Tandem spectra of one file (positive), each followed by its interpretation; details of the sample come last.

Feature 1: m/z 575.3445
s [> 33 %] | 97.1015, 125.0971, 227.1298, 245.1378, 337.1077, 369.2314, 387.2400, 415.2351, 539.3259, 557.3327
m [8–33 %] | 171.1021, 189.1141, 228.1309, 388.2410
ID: Tentative composition C29H51O11+. Retention 4.4 min.

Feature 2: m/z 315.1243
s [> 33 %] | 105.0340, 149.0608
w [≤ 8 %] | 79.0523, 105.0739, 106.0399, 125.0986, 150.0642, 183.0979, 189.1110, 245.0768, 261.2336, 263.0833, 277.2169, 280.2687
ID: Likely Diethylene glycol dibenzoate, O=C(OCCOCCOC(=O)c1ccccc1)c1ccccc1 or a close isomer (C18H18O5, [M+H]+). (p = 0.82). Retention 4.3 min.
Structure candidates for C18H18O5 [M+H]+, most likely first: Diethylene glycol dibenzoate, O=C(OCCOCCOC(=O)c1ccccc1)c1ccccc1: 0.43 | other: 0.57

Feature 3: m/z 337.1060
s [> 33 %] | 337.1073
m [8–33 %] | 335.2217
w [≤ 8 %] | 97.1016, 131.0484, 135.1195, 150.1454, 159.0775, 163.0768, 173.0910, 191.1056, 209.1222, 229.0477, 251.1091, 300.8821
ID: Tentative composition C18H18NaO5+. Another ion of the same compound would help confirm this. Retention 4.4 min.

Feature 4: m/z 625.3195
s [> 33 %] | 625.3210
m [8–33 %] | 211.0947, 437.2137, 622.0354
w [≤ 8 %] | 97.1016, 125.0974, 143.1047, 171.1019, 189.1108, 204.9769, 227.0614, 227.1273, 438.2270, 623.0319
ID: Tentative composition C30H50NaO12+. This scan alone may not settle the call. (p = 0.88). Retention 4.5 min.

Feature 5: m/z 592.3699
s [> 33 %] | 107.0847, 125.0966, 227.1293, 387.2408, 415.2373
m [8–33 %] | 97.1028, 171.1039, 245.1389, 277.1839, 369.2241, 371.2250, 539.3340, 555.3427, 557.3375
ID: Ion formula C29H54NO11+; adduct and structure open. This scan alone may not settle the call. (p = 0.93). Retention 4.4 min.

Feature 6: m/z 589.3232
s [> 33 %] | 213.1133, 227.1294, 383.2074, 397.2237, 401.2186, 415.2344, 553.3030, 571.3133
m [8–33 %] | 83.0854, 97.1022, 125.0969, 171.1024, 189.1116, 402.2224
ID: Tentative composition C29H49O12+. Retention 4.3 min.

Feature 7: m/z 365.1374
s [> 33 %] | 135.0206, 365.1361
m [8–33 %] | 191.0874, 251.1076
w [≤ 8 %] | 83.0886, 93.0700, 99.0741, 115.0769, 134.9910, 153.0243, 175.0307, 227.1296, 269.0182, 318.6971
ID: Tentative composition C20H22NaO5+. This scan alone may not settle the call. (p = 0.73). Retention 4.2 min.

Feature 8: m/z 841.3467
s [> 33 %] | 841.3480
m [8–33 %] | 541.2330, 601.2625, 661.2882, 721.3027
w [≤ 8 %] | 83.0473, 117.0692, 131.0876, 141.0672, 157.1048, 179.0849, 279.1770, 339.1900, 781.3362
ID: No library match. No confident formula. Losses from the precursor: C6H12O6 to 661.2882. Retention 4.4 min.

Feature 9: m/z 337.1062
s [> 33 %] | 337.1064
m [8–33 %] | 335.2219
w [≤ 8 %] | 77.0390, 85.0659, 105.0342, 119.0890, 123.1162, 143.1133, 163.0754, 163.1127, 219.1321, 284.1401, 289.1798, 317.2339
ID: Tentative composition C18H18NaO5+. Retention 4.3 min.

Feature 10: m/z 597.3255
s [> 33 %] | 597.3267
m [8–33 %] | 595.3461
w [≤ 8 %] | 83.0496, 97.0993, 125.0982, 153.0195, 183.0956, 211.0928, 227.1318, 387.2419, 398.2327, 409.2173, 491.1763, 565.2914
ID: Tentative composition C29H50NaO11+. Another ion of the same compound would help confirm this. Retention 4.4 min.

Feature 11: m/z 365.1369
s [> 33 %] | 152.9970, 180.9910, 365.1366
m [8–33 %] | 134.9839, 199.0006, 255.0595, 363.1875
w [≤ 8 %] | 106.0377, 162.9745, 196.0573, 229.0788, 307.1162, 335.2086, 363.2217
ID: Tentative composition C20H22NaO5+. This scan alone may not settle the call. Retention 4.4 min.

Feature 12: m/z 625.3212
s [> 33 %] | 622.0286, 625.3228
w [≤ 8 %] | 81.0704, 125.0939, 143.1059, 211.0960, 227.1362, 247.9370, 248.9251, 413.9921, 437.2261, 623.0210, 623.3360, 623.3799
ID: Tentative composition C30H50NaO12+. This scan alone may not settle the call. Retention 4.5 min.

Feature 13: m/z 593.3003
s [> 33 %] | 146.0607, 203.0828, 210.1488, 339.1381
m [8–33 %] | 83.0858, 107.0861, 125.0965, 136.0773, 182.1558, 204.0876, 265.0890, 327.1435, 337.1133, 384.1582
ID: Tentative composition C32H41N4O7+. This scan alone may not settle the call. (p = 0.85). Retention 4.3 min.

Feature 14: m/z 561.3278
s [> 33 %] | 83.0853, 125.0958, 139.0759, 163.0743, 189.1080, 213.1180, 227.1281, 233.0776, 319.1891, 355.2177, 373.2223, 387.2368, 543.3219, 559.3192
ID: Tentative composition C28H49O11+. This scan alone may not settle the call. Retention 4.2 min.

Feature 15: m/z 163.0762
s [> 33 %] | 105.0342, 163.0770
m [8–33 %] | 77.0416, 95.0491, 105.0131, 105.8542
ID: C10H11O2+; most likely C10H10O2 as [M+H]+. No structure assigned. (p = 0.83). Retention 4.2 min.
Structure candidates for C10H10O2 [M+H]+, most likely first: Benzoylacetone, CC(=O)CC(=O)c1ccccc1: 0.34 | 1-(7-methoxycyclohepta-1,3,4,6-tetraen-1-yl)ethanone, COC1=CC=C=CC=C1C(C)=O: 0.19 | Allyl benzoate, C=CCOC(=O)c1ccccc1: 0.09 | other: 0.38

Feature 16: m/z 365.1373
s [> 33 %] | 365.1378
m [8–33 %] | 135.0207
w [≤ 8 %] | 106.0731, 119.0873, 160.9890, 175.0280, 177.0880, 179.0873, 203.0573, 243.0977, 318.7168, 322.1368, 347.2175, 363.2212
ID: Tentative composition C20H22NaO5+. This scan alone may not settle the call. Retention 4.4 min.

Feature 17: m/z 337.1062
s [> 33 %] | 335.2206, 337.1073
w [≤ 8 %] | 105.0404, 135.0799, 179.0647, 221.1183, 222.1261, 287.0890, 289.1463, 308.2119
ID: Tentative composition C18H18NaO5+. Another ion of the same compound would help confirm this. Retention 4.5 min.

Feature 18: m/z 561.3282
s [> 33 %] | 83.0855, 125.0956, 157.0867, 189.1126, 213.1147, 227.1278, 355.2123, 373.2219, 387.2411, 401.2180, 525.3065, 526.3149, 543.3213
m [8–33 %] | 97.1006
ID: Tentative composition C28H49O11+. Retention 4.2 min.

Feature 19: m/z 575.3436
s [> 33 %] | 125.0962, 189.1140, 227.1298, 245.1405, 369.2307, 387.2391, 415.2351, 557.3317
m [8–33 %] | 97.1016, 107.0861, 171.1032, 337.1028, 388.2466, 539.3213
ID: Tentative composition C29H51O11+. Retention 4.4 min.

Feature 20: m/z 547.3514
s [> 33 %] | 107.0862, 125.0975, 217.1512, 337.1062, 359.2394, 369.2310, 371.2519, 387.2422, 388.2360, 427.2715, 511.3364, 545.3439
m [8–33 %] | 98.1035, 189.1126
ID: Tentative composition C28H51O10+. This scan alone may not settle the call. Some main peaks are unassigned, so the spectrum may be mixed. Retention 4.3 min.

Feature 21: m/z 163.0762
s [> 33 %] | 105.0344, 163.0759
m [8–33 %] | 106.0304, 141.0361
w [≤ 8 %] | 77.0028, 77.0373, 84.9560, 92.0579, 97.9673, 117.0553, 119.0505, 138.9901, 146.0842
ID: C10H11O2+; most likely C10H10O2 as [M+H]+. No structure assigned. This scan alone may not settle the call. (p = 0.86). Retention 4.2 min.
Structure candidates for C10H10O2 [M+H]+, most likely first: Benzoylacetone, CC(=O)CC(=O)c1ccccc1: 0.24 | 2-(4H-pyran-2-yl)-4H-pyran, C1=COC(C2=CCC=CO2)=CC1: 0.16 | 1-(7-methoxycyclohepta-1,3,4,6-tetraen-1-yl)ethanone, COC1=CC=C=CC=C1C(C)=O: 0.13 | Allyl benzoate, C=CCOC(=O)c1ccccc1: 0.06 | other: 0.41

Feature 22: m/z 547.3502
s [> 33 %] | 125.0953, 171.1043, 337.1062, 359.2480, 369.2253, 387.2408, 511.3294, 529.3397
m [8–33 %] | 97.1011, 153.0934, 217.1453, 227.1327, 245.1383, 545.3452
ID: Tentative composition C28H51O10+. This scan alone may not settle the call. Retention 4.3 min.

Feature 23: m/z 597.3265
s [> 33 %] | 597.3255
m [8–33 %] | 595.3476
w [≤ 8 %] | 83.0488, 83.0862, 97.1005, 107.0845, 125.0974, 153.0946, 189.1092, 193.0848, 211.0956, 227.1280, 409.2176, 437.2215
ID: Tentative composition C29H50NaO11+. Another ion of the same compound would help confirm this. (p = 0.64). Retention 4.4 min.

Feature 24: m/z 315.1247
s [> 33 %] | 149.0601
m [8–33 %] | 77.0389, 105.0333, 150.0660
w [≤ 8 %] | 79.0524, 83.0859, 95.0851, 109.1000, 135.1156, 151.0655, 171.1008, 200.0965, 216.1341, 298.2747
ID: Likely Diethylene glycol dibenzoate, O=C(OCCOCCOC(=O)c1ccccc1)c1ccccc1 or a close isomer (C18H18O5, [M+H]+). (p = 0.83). Retention 4.2 min.
Structure candidates for C18H18O5 [M+H]+, most likely first: Diethylene glycol dibenzoate, O=C(OCCOCCOC(=O)c1ccccc1)c1ccccc1: 0.43 | other: 0.57

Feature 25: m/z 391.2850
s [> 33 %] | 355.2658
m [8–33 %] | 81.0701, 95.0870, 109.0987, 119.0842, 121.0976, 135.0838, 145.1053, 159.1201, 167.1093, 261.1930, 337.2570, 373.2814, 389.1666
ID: Ion formula C24H39O4+; adduct and structure open. Some main peaks are unassigned, so the spectrum may be mixed. Retention 4.3 min.

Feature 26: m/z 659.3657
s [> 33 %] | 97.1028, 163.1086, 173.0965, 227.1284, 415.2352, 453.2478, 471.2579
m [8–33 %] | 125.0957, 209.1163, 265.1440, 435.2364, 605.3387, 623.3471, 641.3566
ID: Tentative composition C33H55O13+. (p = 0.72). Retention 4.3 min.

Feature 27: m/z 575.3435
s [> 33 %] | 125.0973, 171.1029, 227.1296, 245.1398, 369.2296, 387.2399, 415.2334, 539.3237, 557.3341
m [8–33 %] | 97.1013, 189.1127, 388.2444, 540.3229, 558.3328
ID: Tentative composition C29H51O11+. Retention 4.4 min.

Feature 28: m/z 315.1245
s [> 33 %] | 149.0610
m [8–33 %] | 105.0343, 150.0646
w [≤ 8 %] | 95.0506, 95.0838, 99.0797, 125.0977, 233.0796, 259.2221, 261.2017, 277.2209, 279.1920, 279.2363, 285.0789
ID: Tentatively Diethylene glycol dibenzoate, O=C(OCCOCCOC(=O)c1ccccc1)c1ccccc1 or a related isomer (C18H18O5, [M+H]+). This scan alone may not settle the call. (p = 0.67). Retention 4.3 min.
Structure candidates for C18H18O5 [M+H]+, most likely first: Diethylene glycol dibenzoate, O=C(OCCOCCOC(=O)c1ccccc1)c1ccccc1: 0.42 | other: 0.58

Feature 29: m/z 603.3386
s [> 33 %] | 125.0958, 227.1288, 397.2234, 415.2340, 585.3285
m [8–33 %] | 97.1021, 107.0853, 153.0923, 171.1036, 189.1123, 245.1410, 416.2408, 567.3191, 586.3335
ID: Tentative composition C30H51O12+. Retention 4.4 min.

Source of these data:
Organism: Homo sapiens
Mass spectrometer: maXis
Study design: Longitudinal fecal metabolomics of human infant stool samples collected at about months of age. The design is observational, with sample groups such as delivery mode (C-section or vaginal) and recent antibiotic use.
Material: stool
Extract: 90% EtOH
Clinical group: vaginal birth
Treatment: antibiotic use within <1 month
Title: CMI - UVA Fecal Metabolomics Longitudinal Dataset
Keywords: CMI, GNPS, Fecal, Metabolomics
